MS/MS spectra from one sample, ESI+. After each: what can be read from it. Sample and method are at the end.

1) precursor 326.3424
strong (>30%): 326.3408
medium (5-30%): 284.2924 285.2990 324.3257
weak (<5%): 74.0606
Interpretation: Ion formula C21H44NO+; adduct and structure open. A better scan would help confirm this. RT = 591 s

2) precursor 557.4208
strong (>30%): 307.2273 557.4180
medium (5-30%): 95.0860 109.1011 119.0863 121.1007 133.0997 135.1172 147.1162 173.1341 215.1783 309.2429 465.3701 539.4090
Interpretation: Ion formula probably C35H57O5+. RT = 563 s.
Annotated peaks: m/z 95.0860 C7H11+ | m/z 109.1011 C8H13+ | m/z 119.0863 C9H11+ | m/z 121.1007 C9H13+ | m/z 135.1172 C10H15+ | m/z 307.2273 C19H31O3+ | m/z 309.2429 C19H33O3+ | m/z 539.4090 C35H55O4+ | m/z 557.4180 precursor

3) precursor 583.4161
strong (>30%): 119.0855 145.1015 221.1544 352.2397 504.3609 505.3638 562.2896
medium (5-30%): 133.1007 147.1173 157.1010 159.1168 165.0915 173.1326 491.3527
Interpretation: C40H55O3+; most likely C40H54O3 as [M+H]+. No structure assigned. Class: Prenol lipids. Estimated probability 0.89. RT = 564 s.
Annotated peaks: m/z 119.0855 C9H11+ | m/z 133.1007 C10H13+ | m/z 145.1015 C11H13+ | m/z 147.1173 C11H15+ | m/z 157.1010 C12H13+ | m/z 159.1168 C12H15+ | m/z 165.0915 C10H13O2+ | m/z 173.1326 C13H17+ | m/z 221.1544 C14H21O2+ | m/z 352.2397 C24H32O2+• | m/z 491.3527 C33H47O3+ | m/z 504.3609 C34H48O3+•
Possible structures for C40H54O3 [M+H]+ (probability): Cyclodiadinoxanthin, CC(C#CC1=C(C)CC(O)CC1(C)C)=CC=CC(C)=CC=CC=C(C)C=CC=C(C)C=CC12OC(CC1(C)C)CC2(C)O (0.14) | 7,8-Didehydrodeepoxysalmoxanthin/ Gobiusxanthin, CC(C#CC1=C(C)CC(O)CC1(C)C)=CC=CC(C)=CC=CC=C(C)C=CC=C(C)C=CC1(O)C(C)=CC(O)CC1(C)C (0.10) | fritschiellaxanthin, CC(C=CC=C(C)C=CC1=C(C)C(=O)C(O)CC1(C)C)=CC=CC=C(C)C=CC=C(C)C=CC1C(C)=CC(O)CC1(C)C (0.06) | other (0.70)

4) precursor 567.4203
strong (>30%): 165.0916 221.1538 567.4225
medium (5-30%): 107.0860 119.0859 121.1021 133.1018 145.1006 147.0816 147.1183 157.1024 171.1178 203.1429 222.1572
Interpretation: C40H55O2+; most likely C40H54O2 as [M+H]+. No structure assigned. Class: Prenol lipids. Estimated probability 0.78. RT = 565 s.
Annotated peaks: m/z 107.0860 C8H11+ | m/z 119.0859 C9H11+ | m/z 121.1021 C9H13+ | m/z 133.1018 C10H13+ | m/z 147.0816 C10H11O+ | m/z 157.1024 C12H13+ | m/z 165.0916 C10H13O2+ | m/z 171.1178 C13H15+ | m/z 203.1429 C14H19O+ | m/z 221.1538 C14H21O2+ | m/z 567.4225 precursor
Possible structures for C40H54O2 [M+H]+ (probability): Diatoxanthin, CC(C#CC1=C(C)CC(O)CC1(C)C)=CC=CC(C)=CC=CC=C(C)C=CC=C(C)C=CC1=C(C)CC(O)CC1(C)C (0.07) | CC(C#CC1=C(C)CCCC1(C)C)=CC=CC(C)=CC=CC=C(C)C=CC=C(C)C=CC12OC(CC1(C)C)CC2(C)O (in silico) (0.03) | other (0.90)

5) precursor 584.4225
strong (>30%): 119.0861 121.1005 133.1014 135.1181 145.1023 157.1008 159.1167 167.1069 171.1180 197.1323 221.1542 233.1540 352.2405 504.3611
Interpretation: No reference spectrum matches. Ranked ion formulas (unconfirmed): C38H54N3O2+ 0.10. Small ions: 171.1180 C13H15+, 159.1167 C12H15+, 157.1008 C12H13+, 145.1023 C11H13+, 135.1181 C10H15+, 133.1014 C10H13+, 119.0861 C9H11+. RT = 573 s

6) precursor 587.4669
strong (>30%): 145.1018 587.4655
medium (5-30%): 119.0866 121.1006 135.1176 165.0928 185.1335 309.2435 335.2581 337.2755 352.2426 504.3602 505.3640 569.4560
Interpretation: Ion formula probably C37H63O5+. RT = 573 s.
Annotated peaks: m/z 119.0866 C9H11+ | m/z 121.1006 C9H13+ | m/z 135.1176 C10H15+ | m/z 145.1018 C11H13+ | m/z 185.1335 C14H17+ | m/z 309.2435 C19H33O3+ | m/z 335.2581 C21H35O3+ | m/z 337.2755 C21H37O3+ | m/z 569.4560 C37H61O4+ | m/z 587.4655 precursor

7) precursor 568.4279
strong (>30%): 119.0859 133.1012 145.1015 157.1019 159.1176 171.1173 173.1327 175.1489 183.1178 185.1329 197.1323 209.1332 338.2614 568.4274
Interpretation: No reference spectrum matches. Ranked ion formulas (unconfirmed): C38H54N3O+ 0.11. Small ions: 173.1327 C13H17+, 171.1173 C13H15+, 159.1176 C12H15+, 157.1019 C12H13+, 145.1015 C11H13+, 133.1012 C10H13+, 119.0859 C9H11+. RT = 579 s

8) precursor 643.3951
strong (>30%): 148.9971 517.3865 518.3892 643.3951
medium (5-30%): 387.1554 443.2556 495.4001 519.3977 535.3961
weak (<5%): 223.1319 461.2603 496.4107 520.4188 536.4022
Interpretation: Ion formula probably C32H61NaO9P+. Estimated probability 0.62. RT = 608 s.
Annotated peaks: m/z 148.9971 C2H7NaO4P+ | m/z 387.1554 C16H29NaO7P+ | m/z 495.4001 C30H56O3P+ | m/z 517.3865 C30H54NaO5+ | m/z 519.3977 C30H57NaO3P+ | m/z 535.3961 C30H56NaO6+

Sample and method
Source given for the study: food metagenome
MS platform: maXis
Run details: setting: solid material, frozen; method: C18 reverse phase UHPLC, ESI positive, Bruker maXis impact HD; extract: ethanol-water (19:1); food category: food_source_plant; material: Kale_raw
Project: GFOP - Food - Beverage - Data set 1
Repository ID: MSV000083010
